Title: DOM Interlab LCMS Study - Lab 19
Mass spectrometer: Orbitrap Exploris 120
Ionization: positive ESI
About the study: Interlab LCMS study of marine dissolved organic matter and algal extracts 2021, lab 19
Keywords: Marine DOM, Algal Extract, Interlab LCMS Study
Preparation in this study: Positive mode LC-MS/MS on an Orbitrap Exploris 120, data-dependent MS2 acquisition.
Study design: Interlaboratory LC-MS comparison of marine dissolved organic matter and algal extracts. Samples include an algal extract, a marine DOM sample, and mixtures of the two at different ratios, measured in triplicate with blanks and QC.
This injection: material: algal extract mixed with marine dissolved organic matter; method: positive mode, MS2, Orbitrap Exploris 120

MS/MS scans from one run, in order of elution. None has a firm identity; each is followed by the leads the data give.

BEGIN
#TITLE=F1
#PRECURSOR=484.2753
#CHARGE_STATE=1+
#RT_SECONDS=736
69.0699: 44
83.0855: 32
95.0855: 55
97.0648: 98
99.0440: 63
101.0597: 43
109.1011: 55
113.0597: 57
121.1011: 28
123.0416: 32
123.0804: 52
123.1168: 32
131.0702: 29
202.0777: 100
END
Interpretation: Ion formula probably C21H42NO11+.
Peaks: 69.0699 = C5H9+; 83.0855 = C6H11+; 95.0855 = C7H11+; 97.0648 = C6H9O+; 99.0440 = C5H7O2+; 101.0597 = C5H9O2+; 109.1011 = C8H13+; 113.0597 = C6H9O2+; 131.0702 = C6H11O3+

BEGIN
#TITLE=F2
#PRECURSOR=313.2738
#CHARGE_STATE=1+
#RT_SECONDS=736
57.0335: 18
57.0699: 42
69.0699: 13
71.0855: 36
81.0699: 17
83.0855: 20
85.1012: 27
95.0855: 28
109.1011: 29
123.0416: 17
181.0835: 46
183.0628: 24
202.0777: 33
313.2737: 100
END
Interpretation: Composition C19H37O3+; not identified further.
Peaks: 57.0335 = C3H5O+; 57.0699 = C4H9+; 69.0699 = C5H9+; 71.0855 = C5H11+; 81.0699 = C6H9+; 83.0855 = C6H11+; 85.1012 = C6H13+; 95.0855 = C7H11+; 109.1011 = C8H13+; 313.2737 = C19H37O3+ precursor

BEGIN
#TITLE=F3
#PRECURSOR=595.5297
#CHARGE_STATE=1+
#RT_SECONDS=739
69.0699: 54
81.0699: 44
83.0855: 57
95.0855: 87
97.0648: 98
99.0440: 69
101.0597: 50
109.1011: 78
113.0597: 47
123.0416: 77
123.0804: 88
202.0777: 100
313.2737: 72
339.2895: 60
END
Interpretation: Ion formula probably C37H71O5+.
Peaks: 69.0699 = C5H9+; 81.0699 = C6H9+; 83.0855 = C6H11+; 95.0855 = C7H11+; 97.0648 = C6H9O+; 99.0440 = C5H7O2+; 101.0597 = C5H9O2+; 109.1011 = C8H13+; 113.0597 = C6H9O2+; 313.2737 = C19H37O3+; 339.2895 = C21H39O3+

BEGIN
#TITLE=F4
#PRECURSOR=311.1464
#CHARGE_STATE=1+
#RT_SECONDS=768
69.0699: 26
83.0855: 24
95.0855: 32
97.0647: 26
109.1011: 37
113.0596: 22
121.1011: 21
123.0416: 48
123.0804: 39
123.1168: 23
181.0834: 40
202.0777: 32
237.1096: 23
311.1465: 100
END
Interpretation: Ion formula probably C14H24NaO6+.
Peaks: 69.0699 = C5H9+; 83.0855 = C6H11+; 95.0855 = C7H11+; 97.0647 = C6H9O+; 109.1011 = C8H13+; 113.0596 = C6H9O2+; 123.0416 = C5H8NaO2+; 181.0834 = C8H14NaO3+; 237.1096 = C11H18NaO4+ loss of C3H6O2; 311.1465 = C14H24NaO6+ precursor

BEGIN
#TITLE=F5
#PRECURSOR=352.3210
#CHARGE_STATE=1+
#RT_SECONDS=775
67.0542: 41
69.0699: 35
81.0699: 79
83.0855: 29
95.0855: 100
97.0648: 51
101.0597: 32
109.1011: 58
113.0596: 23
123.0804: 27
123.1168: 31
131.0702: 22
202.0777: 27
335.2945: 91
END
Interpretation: Likely formula C22H38O2 ([M+NH4]+, ion C22H42NO2+).
Peaks: 67.0542 = C5H7+; 69.0699 = C5H9+; 81.0699 = C6H9+; 83.0855 = C6H11+; 95.0855 = C7H11+; 97.0648 = C6H9O+; 101.0597 = C5H9O2+; 109.1011 = C8H13+; 113.0596 = C6H9O2+; 335.2945 = C22H39O2+ loss of NH3

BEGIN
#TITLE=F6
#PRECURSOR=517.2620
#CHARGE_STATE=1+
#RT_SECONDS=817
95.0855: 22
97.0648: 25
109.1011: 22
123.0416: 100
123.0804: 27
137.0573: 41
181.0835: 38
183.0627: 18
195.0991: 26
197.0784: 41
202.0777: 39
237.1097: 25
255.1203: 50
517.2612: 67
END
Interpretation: Ion formula probably C23H42NaO11+. Another ion of the same compound would help confirm this.
Peaks: 95.0855 = C7H11+; 97.0648 = C6H9O+; 109.1011 = C8H13+; 123.0416 = C5H8NaO2+; 137.0573 = C6H10NaO2+; 181.0835 = C8H14NaO3+; 183.0627 = C7H12NaO4+; 195.0991 = C9H16NaO3+; 197.0784 = C8H14NaO4+; 237.1097 = C11H18NaO4+; 255.1203 = C11H20NaO5+; 517.2612 = C23H42NaO11+ precursor

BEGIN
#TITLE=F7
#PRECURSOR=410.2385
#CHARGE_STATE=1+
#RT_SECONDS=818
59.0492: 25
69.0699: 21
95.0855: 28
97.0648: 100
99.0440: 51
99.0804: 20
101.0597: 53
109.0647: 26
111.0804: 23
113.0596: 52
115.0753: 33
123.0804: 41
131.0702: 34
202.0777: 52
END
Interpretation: Likely formula C18H32O9 ([M+NH4]+, ion C18H36NO9+).
Peaks: 59.0492 = C3H7O+; 69.0699 = C5H9+; 95.0855 = C7H11+; 97.0648 = C6H9O+; 99.0440 = C5H7O2+; 99.0804 = C6H11O+; 101.0597 = C5H9O2+; 109.0647 = C7H9O+; 111.0804 = C7H11O+; 113.0596 = C6H9O2+; 115.0753 = C6H11O2+; 131.0702 = C6H11O3+

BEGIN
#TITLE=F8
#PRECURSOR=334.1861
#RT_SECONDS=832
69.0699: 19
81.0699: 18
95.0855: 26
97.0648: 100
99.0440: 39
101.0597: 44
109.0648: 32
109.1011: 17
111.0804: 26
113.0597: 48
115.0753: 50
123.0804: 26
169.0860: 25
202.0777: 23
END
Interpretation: Likely formula C15H24O7 ([M+NH4]+, ion C15H28NO7+).
Peaks: 69.0699 = C5H9+; 81.0699 = C6H9+; 95.0855 = C7H11+; 97.0648 = C6H9O+; 99.0440 = C5H7O2+; 101.0597 = C5H9O2+; 109.0648 = C7H9O+; 109.1011 = C8H13+; 111.0804 = C7H11O+; 113.0597 = C6H9O2+; 115.0753 = C6H11O2+; 169.0860 = C9H13O3+

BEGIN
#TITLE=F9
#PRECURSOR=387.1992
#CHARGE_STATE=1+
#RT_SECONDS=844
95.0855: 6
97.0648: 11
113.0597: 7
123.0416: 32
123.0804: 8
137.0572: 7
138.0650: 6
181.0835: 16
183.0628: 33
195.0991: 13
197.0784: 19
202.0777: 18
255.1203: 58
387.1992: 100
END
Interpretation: Likely formula C17H32O8 ([M+Na]+, ion C17H32NaO8+).
Peaks: 95.0855 = C7H11+; 97.0648 = C6H9O+; 113.0597 = C6H9O2+; 123.0416 = C5H8NaO2+; 137.0572 = C6H10NaO2+; 181.0835 = C8H14NaO3+; 183.0628 = C7H12NaO4+; 195.0991 = C9H16NaO3+; 197.0784 = C8H14NaO4+; 255.1203 = C11H20NaO5+; 387.1992 = C17H32NaO8+ precursor

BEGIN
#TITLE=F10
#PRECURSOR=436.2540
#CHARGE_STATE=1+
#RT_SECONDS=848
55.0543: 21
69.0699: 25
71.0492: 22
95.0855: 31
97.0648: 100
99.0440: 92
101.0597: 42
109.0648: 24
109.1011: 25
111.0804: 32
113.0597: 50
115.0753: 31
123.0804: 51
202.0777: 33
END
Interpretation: Likely formula C20H34O9 ([M+NH4]+, ion C20H38NO9+).
Peaks: 55.0543 = C4H7+; 69.0699 = C5H9+; 71.0492 = C4H7O+; 95.0855 = C7H11+; 97.0648 = C6H9O+; 99.0440 = C5H7O2+; 101.0597 = C5H9O2+; 109.0648 = C7H9O+; 109.1011 = C8H13+; 111.0804 = C7H11O+; 113.0597 = C6H9O2+; 115.0753 = C6H11O2+

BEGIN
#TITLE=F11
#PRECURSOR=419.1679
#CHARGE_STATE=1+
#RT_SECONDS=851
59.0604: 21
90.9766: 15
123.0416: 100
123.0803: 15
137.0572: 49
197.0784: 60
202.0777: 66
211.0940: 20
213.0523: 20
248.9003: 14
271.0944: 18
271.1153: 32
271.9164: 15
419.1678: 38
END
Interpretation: Ion formula probably C20H28NaO8+.
Peaks: 123.0416 = C5H8NaO2+; 137.0572 = C6H10NaO2+; 197.0784 = C8H14NaO4+; 211.0940 = C9H16NaO4+; 213.0523 = C11H10NaO3+; 271.0944 = C14H16NaO4+; 271.1153 = C11H20NaO6+; 419.1678 = C20H28NaO8+ precursor

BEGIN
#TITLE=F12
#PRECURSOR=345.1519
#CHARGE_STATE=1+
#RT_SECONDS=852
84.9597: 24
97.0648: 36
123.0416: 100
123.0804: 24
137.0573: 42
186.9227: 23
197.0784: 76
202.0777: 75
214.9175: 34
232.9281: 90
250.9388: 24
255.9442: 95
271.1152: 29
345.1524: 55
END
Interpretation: Ion formula probably C14H26NaO8+. This spectrum alone may not be enough to confirm it.
Peaks: 97.0648 = C6H9O+; 123.0416 = C5H8NaO2+; 137.0573 = C6H10NaO2+; 197.0784 = C8H14NaO4+; 271.1152 = C11H20NaO6+ loss of C3H6O2; 345.1524 = C14H26NaO8+ precursor

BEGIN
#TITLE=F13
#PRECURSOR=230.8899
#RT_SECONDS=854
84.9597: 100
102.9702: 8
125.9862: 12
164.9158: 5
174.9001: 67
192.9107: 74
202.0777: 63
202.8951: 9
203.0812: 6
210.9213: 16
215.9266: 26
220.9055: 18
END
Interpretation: Likely inorganic or metal-containing ion. This scan alone may not settle the call.

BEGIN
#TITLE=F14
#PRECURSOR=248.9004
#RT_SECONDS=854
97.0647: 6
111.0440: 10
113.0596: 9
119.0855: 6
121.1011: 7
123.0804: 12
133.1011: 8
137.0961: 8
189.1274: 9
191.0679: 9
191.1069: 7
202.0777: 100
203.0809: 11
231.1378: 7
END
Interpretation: No formula scored well. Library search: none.

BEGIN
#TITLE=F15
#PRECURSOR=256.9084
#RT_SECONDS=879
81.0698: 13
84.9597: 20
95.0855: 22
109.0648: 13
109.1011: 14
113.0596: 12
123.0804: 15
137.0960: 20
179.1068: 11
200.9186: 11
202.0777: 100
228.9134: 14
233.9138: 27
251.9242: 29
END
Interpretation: Neutral losses: CO to 228.9134. No formula scored well. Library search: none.
